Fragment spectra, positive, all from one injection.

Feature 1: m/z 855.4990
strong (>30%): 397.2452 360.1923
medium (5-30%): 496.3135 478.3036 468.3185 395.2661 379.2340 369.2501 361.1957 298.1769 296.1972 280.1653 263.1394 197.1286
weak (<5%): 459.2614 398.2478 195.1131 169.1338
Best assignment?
[M+H]+ of C43H66N8O10; a weak lead is CC(C)C(NC(=O)C(NC(=O)C1CCCN1C(=O)C(N)C(C)O)C(C)C)C(=O)NC(C(=O)N1CCCC1C(=O)N1CCCC1C(=O)NC(Cc1ccccc1)C(=O)O)C(C)C or something close to it. Class: Polypeptides. (p = 0.62). Observed at 3.9 min.
Peak assignments: 169.1338: C9H17N2O+ | 197.1286: C10H17N2O2+ | 263.1394: C14H19N2O3+ | 280.1653: C14H22N3O3+ | 296.1972: C15H26N3O3+ | 478.3036: C24H40N5O5+
Possible structures for C43H66N8O10 [M+H]+ (probability): CC(C)C(NC(=O)C(NC(=O)C1CCCN1C(=O)C(N)C(C)O)C(C)C)C(=O)NC(C(=O)N1CCCC1C(=O)N1CCCC1C(=O)NC(Cc1ccccc1)C(=O)O)C(C)C: 0.62 | other: 0.38

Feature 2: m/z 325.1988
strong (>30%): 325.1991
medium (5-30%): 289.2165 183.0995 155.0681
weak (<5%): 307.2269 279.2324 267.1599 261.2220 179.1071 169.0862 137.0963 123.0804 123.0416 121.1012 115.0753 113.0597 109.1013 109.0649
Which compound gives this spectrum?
C16H30NaO5+; most likely C16H30O5 as [M+Na]+. No structure assigned. A better scan would help confirm this. (p = 0.72). Observed at 6.9 min.
Peak assignments: 109.0649: C7H9O+ | 109.1013: C8H13+ | 113.0597: C6H9O2+ | 115.0753: C6H11O2+ | 121.1012: C9H13+ | 123.0416: C5H8NaO2+ | 123.0804: C8H11O+ | 137.0963: C9H13O+ | 155.0681: C6H12NaO3+ | 169.0862: C9H13O3+ | 183.0995: C8H16NaO3+ | 325.1991: C16H30NaO5+ precursor

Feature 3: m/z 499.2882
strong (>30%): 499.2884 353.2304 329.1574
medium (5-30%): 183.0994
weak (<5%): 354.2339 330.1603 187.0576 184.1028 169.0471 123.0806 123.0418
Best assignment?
[M+Na]+ of C24H44O9; a weak lead is CCCCCCCC(CC(=O)O)OC(=O)CC(CCCCC)OC1OC(C)C(O)C(O)C1O or something close to it. Class: Fatty Acyls. (p = 0.52). Observed at 7.3 min.
Peak assignments: 123.0418: C5H8NaO2+ | 169.0471: C6H10NaO4+ | 183.0994: C8H16NaO3+ | 329.1574: C14H26NaO7+ | 353.2304: C18H34NaO5+ | 499.2884: C24H44NaO9+ precursor
Possible structures for C24H44O9 [M+Na]+ (probability): CCCCCCCC(CC(=O)O)OC(=O)CC(CCCCC)OC1OC(C)C(O)C(O)C1O: 0.14 | CCCCCCCC(CC(=O)OC(CCCCC)CC(=O)O)OC1OC(C)C(O)C(O)C1O (in silico): 0.05 | other: 0.81

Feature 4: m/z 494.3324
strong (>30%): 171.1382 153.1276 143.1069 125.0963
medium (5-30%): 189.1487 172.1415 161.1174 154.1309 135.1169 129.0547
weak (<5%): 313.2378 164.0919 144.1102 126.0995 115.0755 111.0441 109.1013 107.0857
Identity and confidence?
C24H48NO9+; most likely C24H44O9 as [M+NH4]+. No structure assigned. (p = 0.98). Observed at 7.3 min.
Peak assignments: 125.0963: C8H13O+ | 129.0547: C6H9O3+ | 135.1169: C10H15+ | 143.1069: C8H15O2+ | 153.1276: C10H17O+ | 161.1174: C8H17O3+ | 171.1382: C10H19O2+ | 189.1487: C10H21O3+ | 313.2378: C18H33O4+
Possible structures for C24H44O9 [M+NH4]+ (probability): CCCCCCCC(CC(=O)O)OC(=O)CC(CCCCC)OC1OC(C)C(O)C(O)C1O: 0.20 | CCCCCCCC(CC(=O)OC(CCCCC)CC(=O)O)OC1OC(C)C(O)C(O)C1O (in silico): 0.04 | other: 0.76

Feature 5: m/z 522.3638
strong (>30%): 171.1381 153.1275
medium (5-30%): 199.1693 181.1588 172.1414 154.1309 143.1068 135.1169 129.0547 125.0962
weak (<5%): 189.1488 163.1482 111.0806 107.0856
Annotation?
Likely Rha-C10-C10, CCCCCCCC(CC(=O)O)OC(=O)CC(CCCCCCC)OC1OC(C)C(O)C(O)C1O or a close isomer (C26H48O9, [M+NH4]+). (p = 0.73). Observed at 7.7 min.
Peak assignments: 125.0962: C8H13O+ | 129.0547: C6H9O3+ | 135.1169: C10H15+ | 143.1068: C8H15O2+ | 153.1275: C10H17O+ | 171.1381: C10H19O2+ | 181.1588: C12H21O+ | 189.1488: C10H21O3+ | 199.1693: C12H23O2+
Possible structures for C26H48O9 [M+NH4]+ (probability): Rha-C10-C10, CCCCCCCC(CC(=O)O)OC(=O)CC(CCCCCCC)OC1OC(C)C(O)C(O)C1O: 0.73 | other: 0.27

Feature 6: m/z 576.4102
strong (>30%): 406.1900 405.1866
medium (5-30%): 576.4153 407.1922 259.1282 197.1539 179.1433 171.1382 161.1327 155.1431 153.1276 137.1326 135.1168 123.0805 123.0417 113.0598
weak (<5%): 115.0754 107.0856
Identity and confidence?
By mass alone: 171.1382 C10H19O2+, 161.1327 C12H17+, 155.1431 C10H19O+, 153.1276 C10H17O+, 137.1326 C10H17+, 135.1168 C10H15+, 123.0805 C8H11O+, 113.0598 C6H9O2+. No confident formula. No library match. Observed at 8.0 min.

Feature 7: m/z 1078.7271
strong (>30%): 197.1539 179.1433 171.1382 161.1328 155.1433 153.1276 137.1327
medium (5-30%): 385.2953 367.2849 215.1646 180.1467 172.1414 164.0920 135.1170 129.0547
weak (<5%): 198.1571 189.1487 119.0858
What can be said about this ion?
[2M+NH4]+ of C28H50O9; a weak lead is CCCCC=CCC(CC(=O)OC(CCCCCCCCC)CC(=O)O)OC1OC(C)C(O)C(O)C1O or something close to it. Class: Fatty Acyls. This ion alone may not settle the call. (p = 0.52). Observed at 8.0 min.
Peak assignments: 119.0858: C9H11+ | 129.0547: C6H9O3+ | 135.1170: C10H15+ | 137.1327: C10H17+ | 153.1276: C10H17O+ | 155.1433: C10H19O+ | 161.1328: C12H17+ | 164.0920: C6H14NO4+ | 171.1382: C10H19O2+ | 179.1433: C12H19O+ | 189.1487: C10H21O3+ | 197.1539: C12H21O2+ | 215.1646: C12H23O3+ | 367.2849: C22H39O4+ | 385.2953: C22H41O5+

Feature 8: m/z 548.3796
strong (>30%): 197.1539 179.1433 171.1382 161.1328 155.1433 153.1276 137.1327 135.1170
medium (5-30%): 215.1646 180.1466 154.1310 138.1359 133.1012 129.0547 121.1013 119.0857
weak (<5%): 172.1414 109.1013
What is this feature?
C28H54NO9+; most likely C28H50O9 as [M+NH4]+. No structure assigned. Class: Fatty Acyls. (p = 0.95). Observed at 8.0 min.
Peak assignments: 109.1013: C8H13+ | 119.0857: C9H11+ | 121.1013: C9H13+ | 129.0547: C6H9O3+ | 133.1012: C10H13+ | 135.1170: C10H15+ | 137.1327: C10H17+ | 153.1276: C10H17O+ | 155.1433: C10H19O+ | 161.1328: C12H17+ | 171.1382: C10H19O2+ | 179.1433: C12H19O+ | 197.1539: C12H21O2+ | 215.1646: C12H23O3+
Possible structures for C28H50O9 [M+NH4]+ (probability): CCCCCCC=CCC(CC(=O)OC(CCCCCCC)CC(=O)O)OC1OC(C)C(O)C(O)C1O: 0.29 | CCCCCCC=CCC(CC(=O)O)OC(=O)CC(CCCCCCC)OC1OC(C)C(O)C(O)C1O (in silico): 0.04 | other: 0.67

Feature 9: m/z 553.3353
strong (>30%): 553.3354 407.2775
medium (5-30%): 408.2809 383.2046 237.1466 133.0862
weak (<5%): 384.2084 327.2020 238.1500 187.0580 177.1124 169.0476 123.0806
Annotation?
C28H50NaO9+; most likely C28H50O9 as [M+Na]+. No structure assigned. Class: Fatty Acyls. (p = 0.99). Observed at 8.0 min.
Peak assignments: 133.0862: C6H13O3+ | 169.0476: C6H10NaO4+ | 237.1466: C12H22NaO3+ | 383.2046: C18H32NaO7+ | 407.2775: C22H40NaO5+ | 553.3354: C28H50NaO9+ precursor
Possible structures for C28H50O9 [M+Na]+ (probability): CCCCCCC=CCC(CC(=O)OC(CCCCCCC)CC(=O)O)OC1OC(C)C(O)C(O)C1O: 0.30 | CCCCC=CCC(CC(=O)OC(CCCCCCCCC)CC(=O)O)OC1OC(C)C(O)C(O)C1O: 0.06 | other: 0.64

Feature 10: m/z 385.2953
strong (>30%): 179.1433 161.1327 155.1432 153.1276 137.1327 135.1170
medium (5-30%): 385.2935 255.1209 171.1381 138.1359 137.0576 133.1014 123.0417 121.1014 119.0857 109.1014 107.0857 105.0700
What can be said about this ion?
Ion formula probably C22H41O5+. (p = 0.72). Observed at 8.0 min.
Peak assignments: 105.0700: C8H9+ | 107.0857: C8H11+ | 109.1014: C8H13+ | 119.0857: C9H11+ | 121.1014: C9H13+ | 133.1014: C10H13+ | 135.1170: C10H15+ | 137.1327: C10H17+ | 153.1276: C10H17O+ | 155.1432: C10H19O+ | 161.1327: C12H17+ | 171.1381: C10H19O2+ | 179.1433: C12H19O+ | 385.2935: C22H41O5+ precursor

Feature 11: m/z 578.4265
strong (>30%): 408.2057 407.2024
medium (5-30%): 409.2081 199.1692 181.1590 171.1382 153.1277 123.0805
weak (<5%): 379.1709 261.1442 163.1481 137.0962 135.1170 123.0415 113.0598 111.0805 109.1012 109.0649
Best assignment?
By mass alone: 171.1382 C10H19O2+, 153.1277 C10H17O+, 123.0805 C8H11O+. No confident formula. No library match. Observed at 8.1 min.

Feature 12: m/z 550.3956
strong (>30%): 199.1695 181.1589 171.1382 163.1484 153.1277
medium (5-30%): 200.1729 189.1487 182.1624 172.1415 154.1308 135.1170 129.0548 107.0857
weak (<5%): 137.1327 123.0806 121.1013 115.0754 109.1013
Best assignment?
C28H56NO9+; most likely C28H52O9 as [M+NH4]+. No structure assigned. Class: Fatty Acyls. (p = 0.99). Observed at 8.2 min.
Peak assignments: 107.0857: C8H11+ | 121.1013: C9H13+ | 129.0548: C6H9O3+ | 135.1170: C10H15+ | 153.1277: C10H17O+ | 163.1484: C12H19+ | 171.1382: C10H19O2+ | 181.1589: C12H21O+ | 189.1487: C10H21O3+ | 199.1695: C12H23O2+
Possible structures for C28H52O9 [M+NH4]+ (probability): CCCCCCCCCC(CC(=O)O)OC(=O)CC(CCCCCCC)OC1OC(C)C(O)C(O)C1O: 0.30 | CCCCCCCCCC(CC(=O)OC(CCCCCCC)CC(=O)O)OC1OC(C)C(O)C(O)C1O: 0.24 | other: 0.46

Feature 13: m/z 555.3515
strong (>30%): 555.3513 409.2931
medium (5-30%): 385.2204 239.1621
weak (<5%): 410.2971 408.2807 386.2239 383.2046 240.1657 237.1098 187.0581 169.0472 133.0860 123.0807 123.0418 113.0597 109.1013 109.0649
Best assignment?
[M+Na]+ of C28H52O9; a weak lead is CCCCCCCCCC(CC(=O)OC(CCCCCCC)CC(=O)O)OC1OC(C)C(O)C(O)C1O or something close to it. Class: Fatty Acyls. (p = 0.52). Observed at 8.2 min.
Peak assignments: 123.0418: C5H8NaO2+ | 169.0472: C6H10NaO4+ | 239.1621: C12H24NaO3+ | 385.2204: C18H34NaO7+ | 409.2931: C22H42NaO5+ | 555.3513: C28H52NaO9+ precursor
Possible structures for C28H52O9 [M+Na]+ (probability): CCCCCCCCCC(CC(=O)OC(CCCCCCC)CC(=O)O)OC1OC(C)C(O)C(O)C1O: 0.34 | CCCCCCCCCC(CC(=O)O)OC(=O)CC(CCCCCCC)OC1OC(C)C(O)C(O)C1O: 0.08 | other: 0.58

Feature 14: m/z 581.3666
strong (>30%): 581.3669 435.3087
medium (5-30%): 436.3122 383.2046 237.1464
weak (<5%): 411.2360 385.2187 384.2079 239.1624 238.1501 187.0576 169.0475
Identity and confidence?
C30H54NaO9+; most likely C30H54O9 as [M+Na]+. No structure assigned. A better scan would help confirm this. (p = 0.81). Observed at 8.3 min.
Peak assignments: 169.0475: C6H10NaO4+ | 237.1464: C12H22NaO3+ | 383.2046: C18H32NaO7+ | 435.3087: C24H44NaO5+ | 581.3669: C30H54NaO9+ precursor
Possible structures for C30H54O9 [M+Na]+ (probability): CCCCCCC=CCCCC(CC(=O)OC(CCCCCCC)CC(=O)O)OC1OC(C)C(O)C(O)C1O: 0.20 | other: 0.80

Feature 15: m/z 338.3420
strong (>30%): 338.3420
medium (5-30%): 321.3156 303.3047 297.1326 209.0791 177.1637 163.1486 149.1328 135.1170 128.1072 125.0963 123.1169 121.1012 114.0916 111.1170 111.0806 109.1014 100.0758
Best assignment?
A weak lead: FA 22:1 amide, C22H43NO, [M+H]+. (p = 0.57). Observed at 9.2 min.
Peak assignments: 100.0758: C5H10NO+ | 109.1014: C8H13+ | 111.0806: C7H11O+ | 111.1170: C8H15+ | 114.0916: C6H12NO+ | 121.1012: C9H13+ | 123.1169: C9H15+ | 125.0963: C8H13O+ | 128.1072: C7H14NO+ | 135.1170: C10H15+ | 149.1328: C11H17+ | 163.1486: C12H19+ | 177.1637: C13H21+ | 303.3047: C22H39+ | 321.3156: C22H41O+ | 338.3420: C22H44NO+ precursor

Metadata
Organism or sample type: Pseudomonas sp. GM30
Acquired on: Q Exactive
Preparation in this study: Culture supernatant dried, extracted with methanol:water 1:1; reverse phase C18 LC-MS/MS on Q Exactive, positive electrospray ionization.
Sample: extract: methanol-water (1:1); medium: R2A; material: culture supernatant; method: C18 reverse phase, positive mode, Q Exactive; strain: Pseudomonas sp. GM30
Data set: Populus trees 153 microbial isolates
MassIVE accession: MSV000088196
